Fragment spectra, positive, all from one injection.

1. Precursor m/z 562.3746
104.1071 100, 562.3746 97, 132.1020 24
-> Tentatively LDGCC 22:6, CCC=CCC=CCC=CCC=CCC=CCC=CCCC(=O)OCC(O)COC(OCC[N+](C)(C)C)C(=O)[O-] or a related isomer (C32H51NO7, [M+H]+). Confidence 0.64. tR 601 s.
Chance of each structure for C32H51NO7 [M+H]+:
LDGCC 22:6, CCC=CCC=CCC=CCC=CCC=CCC=CCCC(=O)OCC(O)COC(OCC[N+](C)(C)C)C(=O)[O-] (0.64)
CCC=CCC=CCC=CCC=CCC=CCC=CCCC(=O)OC(CO)COC(OCC[N+](C)(C)C)C(=O)[O-] (in silico) (0.03)
not listed (0.33)

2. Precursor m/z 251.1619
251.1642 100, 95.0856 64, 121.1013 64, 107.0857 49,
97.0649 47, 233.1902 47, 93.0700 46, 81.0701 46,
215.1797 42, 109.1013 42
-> Fragments with one fitting formula: 97.0649 C6H9O+, 95.0856 C7H11+, 81.0701 C6H9+. No formula scored well. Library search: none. tR 602 s.

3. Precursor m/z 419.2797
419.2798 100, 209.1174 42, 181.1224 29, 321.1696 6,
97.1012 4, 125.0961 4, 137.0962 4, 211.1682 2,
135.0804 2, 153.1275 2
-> [M+H]+ of C25H38O5; probably smenopyrone, CCc1oc(C(C)C(O)C(C)C2=C(C)C(=O)C(C)C(C(C)CC)O2)c(C)c(=O)c1C or a near isomer. Likely class: Prenol lipids. Confidence 0.79. tR 602 s.
Chance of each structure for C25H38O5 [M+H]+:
smenopyrone, CCc1oc(C(C)C(O)C(C)C2=C(C)C(=O)C(C)C(C(C)CC)O2)c(C)c(=O)c1C (0.40)
not listed (0.60)

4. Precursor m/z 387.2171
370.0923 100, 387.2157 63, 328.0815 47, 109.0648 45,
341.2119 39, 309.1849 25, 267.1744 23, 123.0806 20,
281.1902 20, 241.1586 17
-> Mass differences fit CH2O2 to 341.2119, C6H10O4 to 241.1586. The ion is C23H31O5+. Confidence 1.00. tR 603 s.

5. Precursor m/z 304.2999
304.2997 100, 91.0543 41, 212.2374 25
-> [M]+ of C21H38N: Benzododecinium, CCCCCCCCCCCC[N+](C)(C)Cc1ccccc1, or an isomer much like it. Likely class: Benzene and substituted derivatives. Confidence 0.97. tR 603 s.
Chance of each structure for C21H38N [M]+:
Benzododecinium, CCCCCCCCCCCC[N+](C)(C)Cc1ccccc1 (0.97)
not listed (0.03)

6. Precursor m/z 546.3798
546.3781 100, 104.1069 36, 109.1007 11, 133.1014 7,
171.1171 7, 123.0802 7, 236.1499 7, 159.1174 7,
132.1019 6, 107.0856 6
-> Ion formula probably C32H52NO6+. Confidence 0.57. tR 604 s.
Chance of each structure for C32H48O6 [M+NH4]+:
C=C(C=CC=C(CCC=C(C)C)COC(C)=O)C1CCC2(C(CCCO)C(=C(C)C=O)CCC2(C)O)C1O (0.08)
C=C1C(C(C)CCC=C(C)C(=O)O)CCC2(C)OC1(O)CC1C2=CCC2C(C)(C)C(OC(C)=O)CCC12C (0.04)
not listed (0.88)

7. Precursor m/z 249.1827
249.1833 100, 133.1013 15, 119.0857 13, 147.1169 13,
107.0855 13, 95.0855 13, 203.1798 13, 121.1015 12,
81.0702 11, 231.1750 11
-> Ion C14H26NaO2+, likely [M+Na]+ of C14H26O2; structure open. This ion alone may not settle the call. Confidence 0.89. tR 606 s.

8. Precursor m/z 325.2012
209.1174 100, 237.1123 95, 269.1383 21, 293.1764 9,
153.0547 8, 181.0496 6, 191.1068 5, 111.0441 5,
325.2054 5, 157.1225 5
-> Mass differences fit C4H8 to 269.1383. Ion C18H29O5+, likely [M+H]+ of C18H28O5; structure open. Confidence 0.83. tR 606 s.

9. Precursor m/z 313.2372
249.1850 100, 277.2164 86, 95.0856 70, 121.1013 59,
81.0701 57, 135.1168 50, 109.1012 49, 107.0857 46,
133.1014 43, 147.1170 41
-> Mass differences fit 2 H2O to 277.2164. Tentatively dimethyl (E)-hexadec-7-enedioate, COC(=O)CCCCCC=CCCCCCCCC(=O)OC or a related isomer (C18H32O4, [M+H]+). Confidence 0.50. tR 607 s.
Chance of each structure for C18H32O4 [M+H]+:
dimethyl (E)-hexadec-7-enedioate, COC(=O)CCCCCC=CCCCCCCCC(=O)OC (0.35)
not listed (0.65)

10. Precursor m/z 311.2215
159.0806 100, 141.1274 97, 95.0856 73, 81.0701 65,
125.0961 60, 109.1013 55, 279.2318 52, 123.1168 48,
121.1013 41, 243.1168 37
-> Ion formula probably C18H31O4+. Confidence 0.75. tR 613 s.

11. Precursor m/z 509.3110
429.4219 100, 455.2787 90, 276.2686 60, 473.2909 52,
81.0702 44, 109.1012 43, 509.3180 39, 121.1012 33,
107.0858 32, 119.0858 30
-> Mass differences fit 2 H2O to 473.2909, 3 H2O to 455.2787. Ion C28H45O8+, likely [M+H]+ of C28H44O8; structure open. Confidence 0.83. tR 614 s.

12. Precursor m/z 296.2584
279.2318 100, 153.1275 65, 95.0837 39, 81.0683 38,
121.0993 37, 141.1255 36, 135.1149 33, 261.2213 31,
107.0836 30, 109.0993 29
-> Mass differences fit NH3 to 279.2318, H2O + NH3 to 261.2213. The ion is C18H34NO2+. This scan alone may not settle the call. Some main peaks are unassigned, so the spectrum may be mixed. tR 617 s.

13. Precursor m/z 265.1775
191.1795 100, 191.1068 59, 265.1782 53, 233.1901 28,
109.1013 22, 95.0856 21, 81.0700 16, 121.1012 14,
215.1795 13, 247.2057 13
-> Fragments with one fitting formula: 109.1013 C8H13+, 95.0856 C7H11+, 81.0700 C6H9+. No formula scored well. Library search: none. tR 619 s.

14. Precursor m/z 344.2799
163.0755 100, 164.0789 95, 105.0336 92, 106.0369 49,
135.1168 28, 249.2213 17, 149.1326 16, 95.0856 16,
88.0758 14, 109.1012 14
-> Ion C19H38NO4+, likely [M+NH4]+ of C19H34O4; structure open. This scan alone may not settle the call. Confidence 0.86. tR 620 s.

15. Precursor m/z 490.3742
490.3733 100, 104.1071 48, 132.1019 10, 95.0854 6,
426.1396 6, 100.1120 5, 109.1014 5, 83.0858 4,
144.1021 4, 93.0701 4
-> Tentatively LDGCC 16:0, CCCCCCCCCCCCCCCC(=O)OCC(O)COC(OCC[N+](C)(C)C)C(=O)[O-] or a related isomer (C26H51NO7, [M+H]+). This scan alone may not settle the call. Confidence 0.63. tR 622 s.
Chance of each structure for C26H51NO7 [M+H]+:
LDGCC 16:0, CCCCCCCCCCCCCCCC(=O)OCC(O)COC(OCC[N+](C)(C)C)C(=O)[O-] (0.63)
not listed (0.37)

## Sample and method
Source given for the study: environmental samples
Acquired on: Q Exactive
Study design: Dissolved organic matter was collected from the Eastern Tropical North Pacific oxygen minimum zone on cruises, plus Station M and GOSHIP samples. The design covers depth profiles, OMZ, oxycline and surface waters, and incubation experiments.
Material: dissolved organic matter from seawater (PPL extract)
Extract: solid phase extraction (PPL), methanol
Method: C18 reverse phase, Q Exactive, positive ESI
Title: Lab ETNP 2017 and 2018
